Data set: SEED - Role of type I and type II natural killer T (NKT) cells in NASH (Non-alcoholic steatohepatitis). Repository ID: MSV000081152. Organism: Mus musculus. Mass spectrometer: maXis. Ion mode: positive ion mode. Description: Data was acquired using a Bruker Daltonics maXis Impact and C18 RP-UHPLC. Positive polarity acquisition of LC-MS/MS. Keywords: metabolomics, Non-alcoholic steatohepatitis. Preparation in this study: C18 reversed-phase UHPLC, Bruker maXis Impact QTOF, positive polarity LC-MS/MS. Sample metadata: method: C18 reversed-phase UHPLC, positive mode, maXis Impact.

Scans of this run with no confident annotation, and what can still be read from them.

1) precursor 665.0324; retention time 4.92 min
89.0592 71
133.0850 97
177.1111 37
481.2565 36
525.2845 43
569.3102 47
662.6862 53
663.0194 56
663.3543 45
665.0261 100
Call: No confident formula. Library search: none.

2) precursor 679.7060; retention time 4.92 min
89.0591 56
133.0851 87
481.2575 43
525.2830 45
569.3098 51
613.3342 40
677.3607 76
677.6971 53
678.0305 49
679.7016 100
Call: No confident formula. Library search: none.

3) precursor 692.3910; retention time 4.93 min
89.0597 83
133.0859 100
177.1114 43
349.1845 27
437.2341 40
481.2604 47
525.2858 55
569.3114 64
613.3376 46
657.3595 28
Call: Small ions: 133.0859 C6H13O3+, 89.0597 C4H9O2+. No confident formula. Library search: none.

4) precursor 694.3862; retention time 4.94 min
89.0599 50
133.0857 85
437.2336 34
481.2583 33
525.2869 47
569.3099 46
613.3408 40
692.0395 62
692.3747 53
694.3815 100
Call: Small ions: 89.0599 C4H9O2+. No confident formula. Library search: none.

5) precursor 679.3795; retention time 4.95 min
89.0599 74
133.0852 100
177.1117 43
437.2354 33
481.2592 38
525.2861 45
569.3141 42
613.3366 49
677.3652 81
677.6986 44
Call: Small ions: 89.0599 C4H9O2+. No confident formula. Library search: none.

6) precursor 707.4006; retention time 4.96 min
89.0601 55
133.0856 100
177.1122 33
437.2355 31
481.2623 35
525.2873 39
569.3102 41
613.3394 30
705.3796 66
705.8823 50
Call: Small ions: 89.0601 C4H9O2+. No confident formula. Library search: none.

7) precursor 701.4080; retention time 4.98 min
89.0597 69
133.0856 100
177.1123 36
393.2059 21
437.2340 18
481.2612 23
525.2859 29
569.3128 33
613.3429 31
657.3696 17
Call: Small ions: 89.0597 C4H9O2+. No confident formula. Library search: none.

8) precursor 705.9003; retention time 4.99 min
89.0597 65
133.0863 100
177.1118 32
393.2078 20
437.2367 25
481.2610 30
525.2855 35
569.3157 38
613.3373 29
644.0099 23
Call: Small ions: 133.0863 C6H13O3+, 89.0597 C4H9O2+. No confident formula. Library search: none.

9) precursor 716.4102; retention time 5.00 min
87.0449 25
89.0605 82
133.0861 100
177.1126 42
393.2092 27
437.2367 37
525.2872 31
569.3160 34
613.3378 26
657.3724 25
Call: Small ions: 133.0861 C6H13O3+. No confident formula. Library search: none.

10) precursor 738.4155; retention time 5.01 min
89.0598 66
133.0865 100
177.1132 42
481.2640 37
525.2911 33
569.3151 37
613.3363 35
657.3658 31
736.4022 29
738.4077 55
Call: Small ions: 133.0865 C6H13O3+, 89.0598 C4H9O2+. No confident formula. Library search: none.

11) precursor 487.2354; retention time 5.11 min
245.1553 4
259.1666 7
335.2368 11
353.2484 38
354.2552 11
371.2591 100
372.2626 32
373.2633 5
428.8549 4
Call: Ion formula probably C24H39O8S+.

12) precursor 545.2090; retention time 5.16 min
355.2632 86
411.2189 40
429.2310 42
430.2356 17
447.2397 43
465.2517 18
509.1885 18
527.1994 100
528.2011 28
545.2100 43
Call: Losses from the precursor: H2O to 527.1994, 2 H2O to 509.1885, SO3 to 465.2517. No confident formula. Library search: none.

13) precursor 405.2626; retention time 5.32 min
97.0651 25 C6H9O+
209.1321 32 C16H17+ loss of C8H20O5
227.1417 27
241.1598 29 C17H21O+ loss of C7H16O4
253.1582 26
268.1846 44
333.2202 28
351.2314 32 C24H31O2+ loss of 3 H2O
369.2429 100 C24H33O3+ loss of 2 H2O
370.2477 29
Call: [M+H]+ of C24H36O5; a weak lead is 7alpha,12alpha-dihydroxy-3-oxochol-4-en-24-oate, CC(CCC(=O)O)C1CCC2C3C(O)CC4=CC(=O)CCC4(C)C3CC(O)C12C or something close to it. Class: Steroids and steroid derivatives. Confidence 0.51.
Chance of each structure for C24H36O5 [M+H]+: 7alpha,12alpha-dihydroxy-3-oxochol-4-en-24-oate, CC(CCC(=O)O)C1CCC2C3C(O)CC4=CC(=O)CCC4(C)C3CC(O)C12C, p=0.36; 3alpha,12alpha-Dihydroxy-6-oxo-5beta-chol-7-en-24-oic Acid, CC(CCC(=O)O)C1CCC2C3=CC(=O)C4CC(O)CCC4(C)C3CC(O)C21C, p=0.12; none of these, p=0.52

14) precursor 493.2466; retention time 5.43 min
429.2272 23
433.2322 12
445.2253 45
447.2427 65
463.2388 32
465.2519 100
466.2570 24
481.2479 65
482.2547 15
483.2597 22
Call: Losses from the precursor: CO to 465.2519, CH2O2 to 447.2427. No confident formula. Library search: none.

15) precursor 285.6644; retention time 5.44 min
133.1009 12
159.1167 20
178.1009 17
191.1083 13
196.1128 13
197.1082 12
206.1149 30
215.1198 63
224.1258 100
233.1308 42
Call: No confident formula. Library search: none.

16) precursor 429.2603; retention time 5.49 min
105.0699 17 C8H9+
135.1192 13
145.1009 22 C11H13+
159.1171 19 C12H15+
353.2494 16 C24H33O2+ loss of H5NaO3
355.2616 38 C22H36NaO2+ loss of C2H2O3
356.2642 26
373.2748 13
427.2152 15
429.2627 100 C24H38NaO5+ (precursor)
Call: Likely formula C24H38O5 ([M+Na]+, ion C24H38NaO5+). Class: Steroids and steroid derivatives. This scan alone may not settle the call. Confidence 0.90.

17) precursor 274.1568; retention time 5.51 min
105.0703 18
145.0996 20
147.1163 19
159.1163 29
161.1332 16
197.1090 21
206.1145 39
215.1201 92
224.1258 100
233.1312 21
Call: Small ions: 161.1332 C12H17+, 105.0703 C8H9+. No confident formula. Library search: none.

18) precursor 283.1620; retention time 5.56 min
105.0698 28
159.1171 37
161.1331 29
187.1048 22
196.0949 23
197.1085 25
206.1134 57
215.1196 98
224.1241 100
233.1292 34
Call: No confident formula. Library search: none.

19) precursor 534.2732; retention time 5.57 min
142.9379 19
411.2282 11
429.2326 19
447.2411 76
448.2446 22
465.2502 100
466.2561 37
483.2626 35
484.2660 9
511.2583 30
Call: Tentative formulas, best first: C25H44NO9S+, score 0.14. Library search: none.

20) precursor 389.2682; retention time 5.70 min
133.1010 44 C10H13+
145.1006 41 C11H13+
147.1170 56 C11H15+
159.1166 80 C12H15+
161.1323 37 C12H17+
335.2359 38
353.2493 71 C24H33O2+ loss of 2 H2O
355.2632 100
371.2574 51 C24H35O3+ loss of H2O
389.2711 94 C24H37O4+ (precursor)
Call: Composition C24H37O4+; not identified further. Class: Steroids and steroid derivatives. Confidence 1.00.
Chance of each structure for C24H36O4 [M+H]+: 3,7-Diketocholanic acid, CC(CCC(=O)O)C1CCC2C3C(=O)CC4CC(=O)CCC4(C)C3CCC12C, p=0.07; 3,6-Diketocholanic acid, CC(CCC(=O)O)C1CCC2C3CC(=O)C4CC(=O)CCC4(C)C3CCC12C, p=0.04; none of these, p=0.89

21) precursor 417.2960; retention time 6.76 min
106.0498 43 C3H8NO3+
116.0324 12
121.1029 8
135.1187 11
145.0610 100 C5H9N2O3+
163.0731 20
237.2201 39
266.2475 22 C17H32NO+ loss of C4H9NO5
267.2480 11
312.2500 9
Call: Likely formula C21H40N2O6 ([M+H]+, ion C21H41N2O6+). This scan alone may not settle the call. Confidence 0.90.
Chance of each structure for C21H40N2O6 [M+H]+: CCCCCCCCCCCCCC(O)CC(=O)NCC(=O)NC(CO)C(=O)O (in silico), p=0.10; CC(C)CCCCCCCCCCC(O)CC(=O)NCC(=O)NC(CO)C(=O)O (in silico), p=0.06; none of these, p=0.84

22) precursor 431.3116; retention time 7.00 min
83.0860 14 C6H11+
106.0513 48
116.0338 25 C4H6NO3+
145.0610 100 C5H9N2O3+
163.0725 26 C5H11N2O4+
233.2295 13
251.2376 20 C17H31O+ loss of C5H12N2O5
280.2635 35 C18H34NO+ loss of C4H9NO5
326.2683 16 C19H36NO3+ loss of C3H7NO3
395.2917 16 C22H39N2O4+ loss of 2 H2O
Call: [M+H]+ of C22H42N2O6; a weak lead is N-3-hydroxy-13-methyl-hexadecanoyl glycyl-serine, CC(C)CCCCCCCCCCCC(O)CC(=O)NCC(=O)NC(CO)C(=O)O or something close to it. Confidence 0.63.
Chance of each structure for C22H42N2O6 [M+H]+: N-3-hydroxy-13-methyl-hexadecanoyl glycyl-serine, CC(C)CCCCCCCCCCCC(O)CC(=O)NCC(=O)NC(CO)C(=O)O, p=0.63; CCCCCCCCCCCCCCC(O)CC(=O)NCC(=O)NC(CO)C(=O)O (in silico), p=0.04; none of these, p=0.33

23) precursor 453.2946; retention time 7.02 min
128.0311 6 C3H7NNaO3+
335.1856 6
366.2633 16
367.2631 9
435.2850 9 C22H40N2NaO5+ loss of H2O
453.2943 100 C22H42N2NaO6+ (precursor)
Call: [M+Na]+ of C22H42N2O6; a weak lead is N-3-hydroxy-13-methyl-hexadecanoyl glycyl-serine, CC(C)CCCCCCCCCCCC(O)CC(=O)NCC(=O)NC(CO)C(=O)O or something close to it. Class: Carboxylic acids and derivatives. Another ion of the same compound would help confirm this. Confidence 0.59.

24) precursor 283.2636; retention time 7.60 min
81.0707 58 C6H9+
83.0864 86 C6H11+
93.0702 89 C7H9+ loss of C11H26O2
95.0862 76 C7H11+ loss of C11H24O2
97.0650 62 C6H9O+ loss of C12H26O
97.1015 73 C7H13+ loss of C11H22O2
107.0858 85 C8H11+ loss of C10H24O2
121.1016 93 C9H13+ loss of C9H22O2
135.1171 100 C10H15+ loss of C8H20O2
149.1329 73 C11H17+ loss of C7H18O2
Call: Likely formula C18H34O2 ([M+H]+, ion C18H35O2+). Class: Fatty Acyls. Confidence 0.86.

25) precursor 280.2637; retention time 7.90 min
81.0706 61 C6H9+ loss of C12H25NO
83.0856 31 C6H11+ loss of C12H23NO
93.0706 25 C7H9+ loss of C11H25NO
95.0859 100 C7H11+ loss of C11H23NO
97.1016 23 C7H13+ loss of C11H21NO
107.0851 25 C8H11+ loss of C10H23NO
109.1018 58 C8H13+ loss of C10H21NO
119.0858 23 C9H11+ loss of C9H23NO
133.1017 34 C10H13+ loss of C8H21NO
147.1171 30 C11H15+ loss of C7H19NO
Call: Tentatively the lipid FA 18:2 amide (C18H33NO, [M+H]+). Confidence 0.66.

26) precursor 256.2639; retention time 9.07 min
69.0699 12 C5H9+ loss of C11H25NO
70.0661 7 C4H8N+ loss of C12H26O
83.0864 8 C6H11+ loss of C10H23NO
84.0818 20 C5H10N+ loss of C11H24O
112.1118 3 C7H14N+ loss of C9H20O
238.2531 21 C16H32N+ loss of H2O
239.2569 3
256.2640 100 C16H34NO+ (precursor)
Call: Likely formula C16H33NO ([M+H]+, ion C16H34NO+). Confidence 0.85.

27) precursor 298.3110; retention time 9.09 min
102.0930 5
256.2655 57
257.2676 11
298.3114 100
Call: Composition C19H40NO+; not identified further. This scan alone may not settle the call.

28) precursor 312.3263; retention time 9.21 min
88.0764 14 C4H10NO+
310.3138 4
312.3268 100 C20H42NO+ (precursor)
Call: Likely formula C20H41NO ([M+H]+, ion C20H42NO+). Confidence 0.82.
Chance of each structure for C20H41NO [M+H]+: 4-hexadecylmorpholine, CCCCCCCCCCCCCCCCN1CCOCC1, p=0.34; none of these, p=0.66

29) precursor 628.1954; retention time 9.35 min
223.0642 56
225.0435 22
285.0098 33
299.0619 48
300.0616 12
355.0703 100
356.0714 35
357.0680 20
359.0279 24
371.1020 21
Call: No confident formula. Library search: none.

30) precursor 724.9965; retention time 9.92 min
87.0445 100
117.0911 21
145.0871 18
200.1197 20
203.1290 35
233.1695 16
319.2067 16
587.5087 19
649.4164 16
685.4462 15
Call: Small ions: 117.0911 C6H13O2+, 87.0445 C4H7O2+. No confident formula. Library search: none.

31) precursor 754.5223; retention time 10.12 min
87.0449 100 C4H7O2+
117.0914 17 C6H13O2+
200.1234 13
203.1276 22 C10H19O4+
261.1704 16 C13H25O5+
415.3119 13
499.1996 13
733.9945 19
754.5133 13
Call: Probably HexCer 34:1;O3, C40H77NO9, as [M+K]+. Another ion of the same compound would help confirm this. Confidence 0.70.

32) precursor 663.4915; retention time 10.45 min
128.0319 3 C3H7NNaO3+
334.2375 3 C20H32NO3+
403.2552 2
421.2667 15 C21H38N2NaO5+
422.2725 4
576.4602 10 C33H63NNaO5+ loss of C3H5NO2
577.4655 5
645.4874 2
661.4446 2
663.4930 100 C36H68N2NaO7+ (precursor)
Call: [M+Na]+ of C36H68N2O7; a weak lead is Topostin D (D640), CCCCCCCCCCCCCC(CC(=O)NCC(=O)NC(CO)C(=O)O)OC(=O)CCCCCCCCCCCC(C)C or something close to it. Class: Carboxylic acids and derivatives. Confidence 0.52.
Chance of each structure for C36H68N2O7 [M+Na]+: CC(C)CCCCCCCCCCCC(=O)OC(CCCCCCCCCCC(C)C)CC(=O)NCC(=O)NC(CO)C(=O)O, p=0.30; Topostin D (D640), CCCCCCCCCCCCCC(CC(=O)NCC(=O)NC(CO)C(=O)O)OC(=O)CCCCCCCCCCCC(C)C, p=0.11; NAGlySer 15:0/16:0, CCCCCCCCCCCCCCC(=O)OC(CCCCCCCC)CCCCCCC(=O)NCC(=O)NC(CO)C(=O)O, p=0.04; CC(C)CCCCCCCCCCCC(CC(=O)NCC(=O)NC(CO)C(=O)O)OC(=O)CCCCCCCCCCC(C)C (in silico), p=0.03; none of these, p=0.52

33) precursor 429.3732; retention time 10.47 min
149.0957 11 C10H13O+
163.1127 16 C11H15O+
165.0912 100 C10H13O2+
166.0936 12
167.0708 10
177.0913 18 C11H13O2+
191.1065 15 C12H15O2+
205.1228 14 C13H17O2+
219.1373 9 C14H19O2+
429.3738 19 C29H49O2+ (precursor)
Call: Likely formula C29H48O2 ([M+H]+, ion C29H49O2+). Confidence 0.72.
Chance of each structure for C29H48O2 [M+H]+: C=C(C)CCCC(C)CCCC(C)CCCC1(C)CCc2c(C)c(O)c(C)c(C)c2O1, p=0.30; C=C(C)C(CCC(C)CCCC(C)C)CCC1(C)CCc2c(C)c(O)c(C)c(C)c2O1, p=0.03; none of these, p=0.67

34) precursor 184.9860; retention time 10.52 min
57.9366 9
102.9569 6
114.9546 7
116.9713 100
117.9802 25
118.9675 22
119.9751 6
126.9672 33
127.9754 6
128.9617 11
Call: Likely inorganic or metal-containing ion. Confidence 0.80.
